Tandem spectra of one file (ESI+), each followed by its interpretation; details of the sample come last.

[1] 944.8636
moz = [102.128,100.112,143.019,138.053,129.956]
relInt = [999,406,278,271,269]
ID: Best ion formula, uncertain: C60H114NO6+. Confidence 0.88. RT 21.1 min. Collision energy 30.

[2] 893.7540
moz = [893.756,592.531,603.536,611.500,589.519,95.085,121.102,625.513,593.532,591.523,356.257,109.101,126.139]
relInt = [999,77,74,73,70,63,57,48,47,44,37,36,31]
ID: Best ion formula, uncertain: C56H102NaO6+. The spectrum may be mixed. RT 21.1 min. Collision energy 30.

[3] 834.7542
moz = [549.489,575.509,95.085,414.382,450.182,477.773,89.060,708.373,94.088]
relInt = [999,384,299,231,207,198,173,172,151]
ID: Ion formula C52H100NO6+; adduct and structure open. RT 21.1 min. Collision energy 30.

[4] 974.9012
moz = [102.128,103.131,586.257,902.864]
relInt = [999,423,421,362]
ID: Best ion formula, uncertain: C62H118NO6+. The selected precursor is its M+2 isotope peak. Confidence 0.64. RT 21.1 min. Collision energy 30.

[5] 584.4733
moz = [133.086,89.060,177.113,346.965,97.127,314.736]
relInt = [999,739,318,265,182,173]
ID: Tentatively CCCCCCCCCCCCCCOCCOCCOCCOCCOCCOCCOCCOCCO or a related isomer (C30H62O9, [M+NH4]+). Class: Organooxygen compounds. Confidence 0.58. RT 21.1 min. Collision energy 30.
Candidates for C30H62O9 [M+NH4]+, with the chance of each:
  CCCCCCCCCCCCCCOCCOCCOCCOCCOCCOCCOCCOCCO (58%)
  other (42%)
Annotated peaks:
  89.060 C4H9O2+
  133.086 C6H13O3+
  177.113 C8H17O4+

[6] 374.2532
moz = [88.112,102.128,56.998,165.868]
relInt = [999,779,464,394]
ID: Best ion formula, uncertain: C19H36NO6+. This scan alone may not settle the call. Confidence 0.83. RT 21.1 min. Collision energy 30.
Annotated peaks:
  88.112 C5H14N+
  102.128 C6H16N+

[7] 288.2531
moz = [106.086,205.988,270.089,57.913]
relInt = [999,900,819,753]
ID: C16H34NO3+; most likely C16H33NO3 as [M+H]+. No structure assigned. Some main peaks are unassigned, so the spectrum may be mixed. RT 21.1 min. Collision energy 30.

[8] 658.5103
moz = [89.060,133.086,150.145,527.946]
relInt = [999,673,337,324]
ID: C33H72NO11+; most likely C33H68O11 as [M+NH4]+. No structure assigned. Confidence 0.72. RT 21.1 min. Collision energy 30.
Candidates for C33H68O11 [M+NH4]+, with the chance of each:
  C13-Alcohol-10-ethoxylate, CCCCCCCCCCCCCOCCOCCOCCOCCOCCOCCOCCOCCOCCOCCO (26%)
  other (74%)
Annotated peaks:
  89.060 C4H9O2+
  133.086 C6H13O3+

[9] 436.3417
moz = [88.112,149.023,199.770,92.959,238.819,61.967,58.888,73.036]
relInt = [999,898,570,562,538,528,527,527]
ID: Best ion formula, uncertain: C26H46NO4+. Some main peaks are unassigned, so the spectrum may be mixed. RT 21.1 min. Collision energy 30.

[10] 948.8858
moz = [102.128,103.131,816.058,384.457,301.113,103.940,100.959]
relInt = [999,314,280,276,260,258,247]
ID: Best ion formula, uncertain: C60H116NO6+. The selected precursor is its M+2 isotope peak. RT 21.1 min. Collision energy 30.

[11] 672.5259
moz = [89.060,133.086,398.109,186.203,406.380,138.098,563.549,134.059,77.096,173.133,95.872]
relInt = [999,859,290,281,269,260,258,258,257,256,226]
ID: Ion formula C34H74NO11+; adduct and structure open. Class: Organooxygen compounds. This scan alone may not settle the call. Confidence 0.96. RT 21.1 min. Collision energy 30.
Annotated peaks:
  89.060 C4H9O2+
  133.086 C6H13O3+
  173.133 C13H17+

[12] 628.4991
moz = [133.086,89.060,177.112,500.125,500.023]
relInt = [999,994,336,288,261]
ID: C32H70NO10+; most likely C32H66O10 as [M+NH4]+. No structure assigned. Confidence 0.72. RT 21.1 min. Collision energy 30.
Candidates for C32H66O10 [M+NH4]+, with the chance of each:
  CCCCCCCCCCCCCCOCCOCCOCCOCCOCCOCCOCCOCCOCCO (28%)
  CCCCCCCCOCCOCCOCCOCCOCCOCCOCCOCCOCCOCCCCCC (5%)
  CCCCCCCOCCOCCOCCOCCOCCOCCOCCOCCOCCOCCCCCCC (5%)
  other (62%)
Annotated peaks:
  89.060 C4H9O2+
  133.086 C6H13O3+
  177.112 C8H17O4+

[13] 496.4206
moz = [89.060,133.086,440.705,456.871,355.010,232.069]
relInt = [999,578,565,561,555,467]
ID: Best ion formula, uncertain: C26H58NO7+. This scan alone may not settle the call. Some main peaks are unassigned, so the spectrum may be mixed. RT 21.1 min. Collision energy 30.

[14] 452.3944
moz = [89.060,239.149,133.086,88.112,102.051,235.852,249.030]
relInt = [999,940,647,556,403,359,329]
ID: Best ion formula, uncertain: C24H54NO6+. Class: Organooxygen compounds. Confidence 0.80. RT 21.1 min. Collision energy 30.
Annotated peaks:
  239.149 C10H23O6+

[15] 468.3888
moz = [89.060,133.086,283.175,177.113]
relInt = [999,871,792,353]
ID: C24H54NO7+; most likely C24H50O7 as [M+NH4]+. No structure assigned. Confidence 0.90. RT 21.1 min. Collision energy 30.
Candidates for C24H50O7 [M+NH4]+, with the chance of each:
  Hexaethylene glycol monododecyl ether, CCCCCCCCCCCCOCCOCCOCCOCCOCCOCCO (15%)
  CCCCCCCCCCC(C)OCCOCCOCCOCCOCCOCCO (in silico) (5%)
  CCCCCCCC(CCCC)OCCOCCOCCOCCOCCOCCO (4%)
  other (76%)
Annotated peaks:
  283.175 C12H27O7+ (C12H27N lost)

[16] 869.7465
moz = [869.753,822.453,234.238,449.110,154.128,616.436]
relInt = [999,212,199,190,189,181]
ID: Best ion formula, uncertain: C54H100NaO6+. The selected precursor is its M+2 isotope peak. RT 21.1 min. Collision energy 30.

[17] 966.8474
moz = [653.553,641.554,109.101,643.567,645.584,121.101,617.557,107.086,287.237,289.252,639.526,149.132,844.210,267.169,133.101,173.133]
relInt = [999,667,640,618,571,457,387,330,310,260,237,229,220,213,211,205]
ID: Ion formula C62H112NO6+; adduct and structure open. Confidence 0.97. RT 21.1 min. Collision energy 30.
Annotated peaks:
  107.086 C8H11+
  109.101 C8H13+
  121.101 C9H13+
  133.101 C10H13+
  149.132 C11H17+
  173.133 C13H17+
  287.237 C20H31O+
  289.252 C20H33O+
  645.584 C45H75NO+•

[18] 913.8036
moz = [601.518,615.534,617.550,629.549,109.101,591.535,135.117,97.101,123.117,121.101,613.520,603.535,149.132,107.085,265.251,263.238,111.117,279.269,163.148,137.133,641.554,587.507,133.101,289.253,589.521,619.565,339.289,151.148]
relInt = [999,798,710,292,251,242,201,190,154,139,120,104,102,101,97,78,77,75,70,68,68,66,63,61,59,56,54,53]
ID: Ion formula C58H106NO6+; adduct and structure open. The selected precursor is its M+1 isotope peak. Confidence 0.97. RT 21.1 min. Collision energy 30.

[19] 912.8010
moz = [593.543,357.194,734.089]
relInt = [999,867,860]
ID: Ion formula C58H106NO6+; adduct and structure open. This scan alone may not settle the call. RT 21.1 min. Collision energy 30.

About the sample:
MS platform: Thermo Orbitrap ID-X Tribrid
Sample: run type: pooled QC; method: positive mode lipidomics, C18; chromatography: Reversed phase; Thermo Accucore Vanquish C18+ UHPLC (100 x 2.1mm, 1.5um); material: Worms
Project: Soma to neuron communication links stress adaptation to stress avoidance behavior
